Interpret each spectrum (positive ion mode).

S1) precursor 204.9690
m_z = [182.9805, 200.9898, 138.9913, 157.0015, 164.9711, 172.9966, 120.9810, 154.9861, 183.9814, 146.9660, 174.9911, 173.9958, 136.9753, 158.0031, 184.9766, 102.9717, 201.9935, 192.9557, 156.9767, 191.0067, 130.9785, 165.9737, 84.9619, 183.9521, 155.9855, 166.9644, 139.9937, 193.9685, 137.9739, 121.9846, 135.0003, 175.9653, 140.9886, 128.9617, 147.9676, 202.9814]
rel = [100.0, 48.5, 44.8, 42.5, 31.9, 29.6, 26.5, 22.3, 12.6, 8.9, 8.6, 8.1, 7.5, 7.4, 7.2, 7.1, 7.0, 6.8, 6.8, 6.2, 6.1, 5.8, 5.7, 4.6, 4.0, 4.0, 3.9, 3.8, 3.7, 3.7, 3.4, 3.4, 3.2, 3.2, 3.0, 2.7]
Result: Likely inorganic or metal-containing ion. (p = 0.65). Retention time: 0.2 min.

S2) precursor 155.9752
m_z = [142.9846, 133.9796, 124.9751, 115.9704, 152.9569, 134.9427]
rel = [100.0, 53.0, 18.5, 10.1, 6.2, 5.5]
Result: Likely inorganic or metal-containing ion. (p = 0.80). Retention time: 1.3 min.

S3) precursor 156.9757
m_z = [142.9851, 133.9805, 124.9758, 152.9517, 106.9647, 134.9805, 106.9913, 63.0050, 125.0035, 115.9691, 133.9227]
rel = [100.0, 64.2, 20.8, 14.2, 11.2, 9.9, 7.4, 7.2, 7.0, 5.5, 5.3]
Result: Likely inorganic or metal-containing ion. (p = 0.65). Retention time: 1.7 min.

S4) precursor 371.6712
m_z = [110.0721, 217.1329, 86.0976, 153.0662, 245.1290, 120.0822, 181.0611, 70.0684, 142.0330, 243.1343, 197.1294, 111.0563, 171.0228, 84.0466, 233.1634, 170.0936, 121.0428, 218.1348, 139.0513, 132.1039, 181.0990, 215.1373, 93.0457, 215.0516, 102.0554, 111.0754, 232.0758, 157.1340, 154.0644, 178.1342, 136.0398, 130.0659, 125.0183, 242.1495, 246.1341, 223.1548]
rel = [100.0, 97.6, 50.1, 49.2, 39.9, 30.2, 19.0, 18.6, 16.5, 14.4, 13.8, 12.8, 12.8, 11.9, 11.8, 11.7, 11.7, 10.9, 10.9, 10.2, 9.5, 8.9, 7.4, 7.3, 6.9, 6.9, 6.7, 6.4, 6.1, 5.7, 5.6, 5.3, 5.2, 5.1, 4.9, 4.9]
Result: Fragments with one fitting formula: 157.1340 C8H17N2O+, 153.0662 C7H9N2O2+, 130.0659 C9H8N+, 111.0563 C5H7N2O+, 102.0554 C4H8NO2+, 93.0457 C5H5N2+. Formula: undetermined. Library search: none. Retention time: 3.6 min.

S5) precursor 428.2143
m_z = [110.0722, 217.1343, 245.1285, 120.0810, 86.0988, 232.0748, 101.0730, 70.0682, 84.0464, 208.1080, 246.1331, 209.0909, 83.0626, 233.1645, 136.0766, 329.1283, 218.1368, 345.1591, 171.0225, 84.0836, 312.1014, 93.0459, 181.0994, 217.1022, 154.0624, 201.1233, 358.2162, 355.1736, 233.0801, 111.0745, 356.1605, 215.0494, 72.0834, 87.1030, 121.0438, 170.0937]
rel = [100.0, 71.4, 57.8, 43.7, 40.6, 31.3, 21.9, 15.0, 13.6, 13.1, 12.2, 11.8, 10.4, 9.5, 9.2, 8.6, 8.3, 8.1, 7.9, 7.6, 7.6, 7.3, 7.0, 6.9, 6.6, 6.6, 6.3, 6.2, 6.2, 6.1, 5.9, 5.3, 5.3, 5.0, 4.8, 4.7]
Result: Fragments with one fitting formula: 136.0766 C8H10NO+, 120.0810 C8H10N+. Formula: undetermined. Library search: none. Retention time: 3.8 min.

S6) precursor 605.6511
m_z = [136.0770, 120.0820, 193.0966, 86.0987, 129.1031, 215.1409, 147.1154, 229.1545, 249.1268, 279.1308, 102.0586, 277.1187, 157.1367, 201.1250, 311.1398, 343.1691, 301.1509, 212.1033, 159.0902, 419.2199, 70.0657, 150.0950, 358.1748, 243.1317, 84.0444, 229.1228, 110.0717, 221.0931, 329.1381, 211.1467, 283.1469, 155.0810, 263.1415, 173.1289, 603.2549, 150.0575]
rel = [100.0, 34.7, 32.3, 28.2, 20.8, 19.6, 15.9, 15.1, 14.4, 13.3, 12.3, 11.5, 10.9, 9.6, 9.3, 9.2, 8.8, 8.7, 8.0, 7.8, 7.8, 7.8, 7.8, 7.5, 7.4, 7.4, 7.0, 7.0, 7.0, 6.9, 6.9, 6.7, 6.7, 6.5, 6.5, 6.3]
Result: Fragments with one fitting formula: 173.1289 C8H17N2O2+, 129.1031 C6H13N2O+, 110.0717 C5H8N3+, 84.0444 C4H6NO+, 70.0657 C4H8N+. Formula: undetermined. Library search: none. Retention time: 4.0 min.

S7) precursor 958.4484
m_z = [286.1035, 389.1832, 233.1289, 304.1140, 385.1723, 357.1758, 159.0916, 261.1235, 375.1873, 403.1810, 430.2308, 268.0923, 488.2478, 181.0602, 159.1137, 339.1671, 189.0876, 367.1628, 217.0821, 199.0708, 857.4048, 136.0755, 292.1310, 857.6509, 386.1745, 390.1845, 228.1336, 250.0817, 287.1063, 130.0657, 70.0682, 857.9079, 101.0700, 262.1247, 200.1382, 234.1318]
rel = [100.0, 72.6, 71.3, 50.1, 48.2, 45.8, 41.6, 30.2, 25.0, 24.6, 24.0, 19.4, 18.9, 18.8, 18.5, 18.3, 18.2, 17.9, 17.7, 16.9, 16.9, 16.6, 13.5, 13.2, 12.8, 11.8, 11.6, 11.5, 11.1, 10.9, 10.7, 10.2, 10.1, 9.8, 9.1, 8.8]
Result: Fragments with one fitting formula: 159.1137 C7H15N2O2+, 159.0916 C10H11N2+, 130.0657 C9H8N+. Formula: undetermined. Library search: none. Retention time: 4.2 min.

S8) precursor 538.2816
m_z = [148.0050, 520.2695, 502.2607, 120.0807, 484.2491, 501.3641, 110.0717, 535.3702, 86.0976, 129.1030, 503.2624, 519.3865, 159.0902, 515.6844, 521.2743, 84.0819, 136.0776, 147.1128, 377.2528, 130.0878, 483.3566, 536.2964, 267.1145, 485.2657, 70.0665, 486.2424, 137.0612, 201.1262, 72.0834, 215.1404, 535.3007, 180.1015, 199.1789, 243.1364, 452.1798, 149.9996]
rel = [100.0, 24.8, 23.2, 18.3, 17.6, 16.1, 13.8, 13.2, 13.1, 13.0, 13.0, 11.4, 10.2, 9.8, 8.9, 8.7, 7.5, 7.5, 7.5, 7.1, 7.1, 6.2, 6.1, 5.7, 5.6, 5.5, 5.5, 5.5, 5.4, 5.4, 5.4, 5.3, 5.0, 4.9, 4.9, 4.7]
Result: Likely formula C26H45NO7S ([M+Na]+, ion C26H45NNaO7S+). Likely class: Steroids and steroid derivatives. (p = 0.75). Retention time: 4.4 min.
Peak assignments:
  84.0819 = C5H10N+
  86.0976 = C5H12N+
  120.0807 = C8H10N+
  148.0050 = C2H7NNaO3S+
  149.9996 = C5H5NNaOS+
  201.1262 = C12H18NaO+
  215.1404 = C13H20NaO+
  243.1364 = C14H20NaO2+
  377.2528 = C23H37O2S+

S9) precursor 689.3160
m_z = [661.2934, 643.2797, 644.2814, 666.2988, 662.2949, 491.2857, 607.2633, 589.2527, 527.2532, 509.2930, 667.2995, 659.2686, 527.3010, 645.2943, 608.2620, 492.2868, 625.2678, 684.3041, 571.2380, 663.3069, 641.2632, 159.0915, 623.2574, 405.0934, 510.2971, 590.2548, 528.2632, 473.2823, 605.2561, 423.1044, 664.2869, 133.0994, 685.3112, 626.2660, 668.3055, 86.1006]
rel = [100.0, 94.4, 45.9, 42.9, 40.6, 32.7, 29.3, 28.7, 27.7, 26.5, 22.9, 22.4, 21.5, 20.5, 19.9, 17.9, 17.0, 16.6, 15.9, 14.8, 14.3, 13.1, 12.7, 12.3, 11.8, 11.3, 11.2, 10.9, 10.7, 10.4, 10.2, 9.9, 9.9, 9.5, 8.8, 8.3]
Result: Formula: undetermined. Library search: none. Retention time: 4.8 min.

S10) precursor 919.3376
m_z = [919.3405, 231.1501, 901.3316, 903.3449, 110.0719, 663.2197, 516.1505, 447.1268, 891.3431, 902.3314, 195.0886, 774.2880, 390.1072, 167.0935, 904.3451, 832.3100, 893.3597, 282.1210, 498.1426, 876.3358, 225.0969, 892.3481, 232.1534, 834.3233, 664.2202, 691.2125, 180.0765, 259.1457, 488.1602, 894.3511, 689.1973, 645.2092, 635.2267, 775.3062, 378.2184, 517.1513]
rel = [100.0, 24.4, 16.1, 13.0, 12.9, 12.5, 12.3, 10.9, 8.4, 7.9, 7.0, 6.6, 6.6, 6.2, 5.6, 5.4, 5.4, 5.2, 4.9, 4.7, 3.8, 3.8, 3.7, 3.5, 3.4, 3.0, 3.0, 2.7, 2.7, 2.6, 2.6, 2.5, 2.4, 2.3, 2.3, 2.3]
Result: Mass differences fit H2O to 901.3316, CO to 891.3431, HNCO to 876.3358. Fragments with one fitting formula: 167.0935 C7H11N4O+, 110.0719 C5H8N3+. Formula: undetermined. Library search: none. Retention time: 4.8 min.

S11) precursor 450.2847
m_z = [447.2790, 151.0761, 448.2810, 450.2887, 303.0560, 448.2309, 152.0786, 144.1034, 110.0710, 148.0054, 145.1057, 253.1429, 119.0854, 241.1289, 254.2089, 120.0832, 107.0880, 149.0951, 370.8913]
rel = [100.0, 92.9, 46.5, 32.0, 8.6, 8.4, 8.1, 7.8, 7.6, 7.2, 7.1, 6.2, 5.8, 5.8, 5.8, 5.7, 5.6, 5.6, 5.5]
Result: Fragments with one fitting formula: 151.0761 C9H11O2+, 119.0854 C9H11+, 110.0710 C5H8N3+. Formula: undetermined. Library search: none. Retention time: 4.9 min.

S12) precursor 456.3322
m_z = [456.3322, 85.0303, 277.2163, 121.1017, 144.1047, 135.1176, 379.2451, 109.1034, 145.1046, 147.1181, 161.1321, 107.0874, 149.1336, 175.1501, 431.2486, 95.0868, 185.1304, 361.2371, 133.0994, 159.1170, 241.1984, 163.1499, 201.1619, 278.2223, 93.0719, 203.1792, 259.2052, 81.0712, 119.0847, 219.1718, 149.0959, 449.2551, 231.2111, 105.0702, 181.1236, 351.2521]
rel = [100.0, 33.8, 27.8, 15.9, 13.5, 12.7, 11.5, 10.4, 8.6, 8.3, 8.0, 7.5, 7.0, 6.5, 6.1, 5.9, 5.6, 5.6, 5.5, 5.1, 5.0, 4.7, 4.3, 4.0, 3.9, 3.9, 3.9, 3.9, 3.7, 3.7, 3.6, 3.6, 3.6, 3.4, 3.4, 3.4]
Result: Ion formula probably C25H46NO6+. Retention time: 5.7 min.

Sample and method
Species: Mus musculus
Mass spectrometer: maXis
Preparation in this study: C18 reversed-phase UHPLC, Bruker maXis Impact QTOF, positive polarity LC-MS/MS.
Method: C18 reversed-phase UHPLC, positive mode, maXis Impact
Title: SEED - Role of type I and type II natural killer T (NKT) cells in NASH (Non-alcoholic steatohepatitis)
Tags: metabolomics, Non-alcoholic steatohepatitis
